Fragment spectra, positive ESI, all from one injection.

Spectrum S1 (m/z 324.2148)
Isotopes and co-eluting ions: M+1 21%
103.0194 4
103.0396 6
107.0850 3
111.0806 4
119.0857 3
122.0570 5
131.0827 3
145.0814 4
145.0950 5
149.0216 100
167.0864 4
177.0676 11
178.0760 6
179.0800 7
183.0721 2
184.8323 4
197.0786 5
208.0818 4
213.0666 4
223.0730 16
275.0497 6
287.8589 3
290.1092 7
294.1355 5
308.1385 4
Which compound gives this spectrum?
Tentative composition C18H30NO4+. Likely class: Benzene and substituted derivatives. RT = 6.9 min Energy setting: 23.
Peaks: 149.0216 C8H5O3+; 177.0676 C14H9+; 197.0786 C10H13O4+

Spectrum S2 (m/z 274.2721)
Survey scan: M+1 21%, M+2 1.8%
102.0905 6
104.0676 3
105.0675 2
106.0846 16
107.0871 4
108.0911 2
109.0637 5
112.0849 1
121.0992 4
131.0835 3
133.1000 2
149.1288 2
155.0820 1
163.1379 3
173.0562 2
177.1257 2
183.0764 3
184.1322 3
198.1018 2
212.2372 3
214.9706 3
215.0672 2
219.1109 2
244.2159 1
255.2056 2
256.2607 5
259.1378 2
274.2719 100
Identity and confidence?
Tentative composition C16H36NO2+. RT = 7.1 min Energy setting: 19.

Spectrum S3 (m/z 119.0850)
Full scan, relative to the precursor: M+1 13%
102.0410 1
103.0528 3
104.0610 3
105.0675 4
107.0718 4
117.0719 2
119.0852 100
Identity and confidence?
Tentative composition C9H11+. RT = 6.9 min Energy setting: 7.

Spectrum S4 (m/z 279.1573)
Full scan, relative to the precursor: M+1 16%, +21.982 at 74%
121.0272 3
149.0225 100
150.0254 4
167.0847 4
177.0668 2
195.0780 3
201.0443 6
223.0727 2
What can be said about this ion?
Tentatively Dibutyl phthalate, CCCCOC(=O)c1ccccc1C(=O)OCCCC or a related isomer (C16H22O4, [M+H]+). Likely class: Benzene and substituted derivatives. RT = 6.9 min Energy setting: 20.
Peaks: 149.0225 C8H5O3+
Structure candidates for C16H22O4 [M+H]+, most likely first: 0.52 Dibutyl phthalate, CCCCOC(=O)c1ccccc1C(=O)OCCCC; 0.15 Diisobutyl phthalate, CC(C)COC(=O)c1ccccc1C(=O)OCC(C)C; 0.03 MEHP, CCCCC(CC)COC(=O)c1ccccc1C(=O)O; 0.30 none of these

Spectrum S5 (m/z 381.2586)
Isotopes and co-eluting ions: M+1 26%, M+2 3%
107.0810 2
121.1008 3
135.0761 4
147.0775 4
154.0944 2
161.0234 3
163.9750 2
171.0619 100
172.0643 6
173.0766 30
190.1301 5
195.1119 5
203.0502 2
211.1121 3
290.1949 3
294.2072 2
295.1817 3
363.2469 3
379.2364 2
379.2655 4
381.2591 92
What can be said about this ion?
Tentative formulas, best first: C20H38NaO5+ (score 0.18, explains 36%). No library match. RT = 6.8 min Energy setting: 28.

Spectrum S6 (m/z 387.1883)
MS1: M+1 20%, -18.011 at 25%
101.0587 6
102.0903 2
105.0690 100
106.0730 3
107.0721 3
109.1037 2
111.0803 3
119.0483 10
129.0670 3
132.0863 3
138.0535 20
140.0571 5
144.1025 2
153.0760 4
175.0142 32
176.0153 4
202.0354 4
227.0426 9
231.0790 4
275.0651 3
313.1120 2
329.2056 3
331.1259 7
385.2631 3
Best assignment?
By mass alone: 138.0535 C7H8NO2+, 105.0690 C8H9+, 101.0587 C5H9O2+. No formula scored well. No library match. RT = 7.0 min Energy setting: 29.

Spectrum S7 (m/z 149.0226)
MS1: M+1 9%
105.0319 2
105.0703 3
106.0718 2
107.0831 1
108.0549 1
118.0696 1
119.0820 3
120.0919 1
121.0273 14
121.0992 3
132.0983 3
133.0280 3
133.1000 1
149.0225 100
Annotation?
Tentative composition C8H5O3+. May be an in-source fragment. RT = 6.9 min Energy setting: 9.

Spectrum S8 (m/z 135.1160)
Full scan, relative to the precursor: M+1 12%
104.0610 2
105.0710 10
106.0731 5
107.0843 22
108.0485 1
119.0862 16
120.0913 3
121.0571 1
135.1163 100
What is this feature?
The ion is C10H15+. May be an in-source fragment. RT = 6.9 min Energy setting: 8.

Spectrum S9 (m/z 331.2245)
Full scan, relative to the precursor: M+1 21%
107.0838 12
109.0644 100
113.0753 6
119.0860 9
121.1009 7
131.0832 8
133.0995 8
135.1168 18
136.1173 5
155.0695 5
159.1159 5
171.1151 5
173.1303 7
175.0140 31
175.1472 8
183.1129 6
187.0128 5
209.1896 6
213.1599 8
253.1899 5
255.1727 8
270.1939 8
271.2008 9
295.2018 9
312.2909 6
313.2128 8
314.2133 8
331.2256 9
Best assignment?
Likely hydroxyprogesterone, CC(=O)C1(O)CCC2C3CCC4=CC(=O)CCC4(C)C3CCC21C or a close isomer (C21H30O3, [M+H]+). Likely class: Steroids and steroid derivatives. This scan alone may not settle the call. RT = 6.8 min Energy setting: 24.
Peaks: 107.0838 C8H11+; 109.0644 C7H9O+; 121.1009 C9H13+; 133.0995 C10H13+; 155.0695 C8H11O3+; 159.1159 C12H15+; 171.1151 C13H15+; 173.1303 C13H17+; 175.1472 C13H19+; 255.1727 C18H23O+; 313.2128 C21H29O2+; 331.2256 precursor
Structure candidates for C21H30O3 [M+H]+, most likely first: 0.40 hydroxyprogesterone, CC(=O)C1(O)CCC2C3CCC4=CC(=O)CCC4(C)C3CCC21C; 0.08 CC1CC2C(C(=O)CO)CCC2C2CCC3=CC(=O)CCC3(C)C12; 0.07 16alpha-hydroxyprogesterone, CC(=O)C1C(O)CC2C3CCC4=CC(=O)CCC4(C)C3CCC21C; 0.07 CC1CC2C3CCC4=CC(=O)CCC4C3CCC2(C)C1C(=O)CO; 0.06 CC(=O)C1(O)CC(C)C2C3CCC4=CC(=O)CCC4C3CCC21C; 0.32 none of these

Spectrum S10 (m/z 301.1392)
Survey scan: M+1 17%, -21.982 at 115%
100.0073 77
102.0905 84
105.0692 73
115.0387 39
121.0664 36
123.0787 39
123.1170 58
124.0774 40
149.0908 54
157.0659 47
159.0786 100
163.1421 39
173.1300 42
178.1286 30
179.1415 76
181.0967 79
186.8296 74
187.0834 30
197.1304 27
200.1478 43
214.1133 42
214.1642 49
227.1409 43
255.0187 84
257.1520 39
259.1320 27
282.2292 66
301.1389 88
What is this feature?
Tentative composition C16H22NaO4+. This scan alone may not settle the call. RT = 7.0 min Energy setting: 22.

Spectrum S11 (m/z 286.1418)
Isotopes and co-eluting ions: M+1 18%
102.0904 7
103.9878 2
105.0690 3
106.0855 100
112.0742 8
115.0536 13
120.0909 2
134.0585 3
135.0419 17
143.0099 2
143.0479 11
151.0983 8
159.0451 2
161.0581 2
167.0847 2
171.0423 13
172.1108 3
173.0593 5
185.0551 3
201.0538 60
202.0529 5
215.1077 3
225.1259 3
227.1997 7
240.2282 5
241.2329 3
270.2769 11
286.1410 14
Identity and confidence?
[M+H]+ of C17H19NO3, probably Piperine, O=C(C=CC=Cc1ccc2c(c1)OCO2)N1CCCCC1. Likely class: Benzodioxoles. RT = 6.9 min Energy setting: 20.
Peaks: 102.0904 C5H12NO+; 106.0855 C4H12NO2+; 112.0742 C6H10NO+ (piece *C(=O)N1CCCCC1); 115.0536 C9H7+; 143.0479 C10H7O+; 171.0423 C11H7O2+; 201.0538 C12H9O3+ (piece *C(=O)C=CC=Cc1ccc2c(c1)OCO2); 286.1410 precursor
Structure candidates for C17H19NO3 [M+H]+, most likely first: 0.77 Piperine, O=C(C=CC=Cc1ccc2c(c1)OCO2)N1CCCCC1; 0.04 O=C(C=CC=CC1=CC2=CCOC2=CO1)N1CCCCC1; 0.03 O=C(C=CC=Cc1ccc2c(c1)COO2)N1CCCCC1; 0.16 none of these

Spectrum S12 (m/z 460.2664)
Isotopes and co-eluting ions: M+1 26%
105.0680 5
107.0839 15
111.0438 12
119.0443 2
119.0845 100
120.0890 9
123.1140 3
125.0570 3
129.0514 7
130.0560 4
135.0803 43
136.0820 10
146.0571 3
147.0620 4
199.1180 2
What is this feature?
The ion is C26H38NO6+. This scan alone may not settle the call. RT = 7.1 min Energy setting: 34.
Peaks: 105.0680 C8H9+; 107.0839 C8H11+; 111.0438 C6H7O2+; 119.0845 C9H11+; 135.0803 C9H11O+

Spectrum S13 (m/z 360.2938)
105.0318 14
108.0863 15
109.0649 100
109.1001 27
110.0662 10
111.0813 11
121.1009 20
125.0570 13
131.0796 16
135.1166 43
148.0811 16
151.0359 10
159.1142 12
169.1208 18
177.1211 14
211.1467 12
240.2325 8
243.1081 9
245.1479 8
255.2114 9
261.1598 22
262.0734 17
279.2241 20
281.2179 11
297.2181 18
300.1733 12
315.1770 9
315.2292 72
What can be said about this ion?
By mass alone: 109.1001 C8H13+. No formula scored well. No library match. RT = 7.0 min Energy setting: 26.

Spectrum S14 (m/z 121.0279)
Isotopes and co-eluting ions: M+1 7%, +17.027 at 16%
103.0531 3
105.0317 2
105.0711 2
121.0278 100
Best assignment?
The ion is C7H5O2+. May be an in-source fragment. RT = 7.1 min Energy setting: 7.

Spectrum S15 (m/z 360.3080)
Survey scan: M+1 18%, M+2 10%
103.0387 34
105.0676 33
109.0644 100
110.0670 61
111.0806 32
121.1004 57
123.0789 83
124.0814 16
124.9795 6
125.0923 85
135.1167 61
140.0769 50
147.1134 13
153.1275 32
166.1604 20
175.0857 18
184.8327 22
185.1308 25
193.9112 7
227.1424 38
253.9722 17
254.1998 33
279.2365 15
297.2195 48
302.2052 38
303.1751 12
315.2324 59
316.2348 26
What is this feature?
By mass alone: 121.1004 C9H13+, 109.0644 C7H9O+. No formula scored well. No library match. RT = 6.9 min Energy setting: 26.

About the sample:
Organism or sample type: Homo sapiens
Acquired on: Agilent 6550 QTOF
This injection: method: RPLC positive mode; material: follicular fluid; fertility status: Control; sample source: Follicular fluid
Title: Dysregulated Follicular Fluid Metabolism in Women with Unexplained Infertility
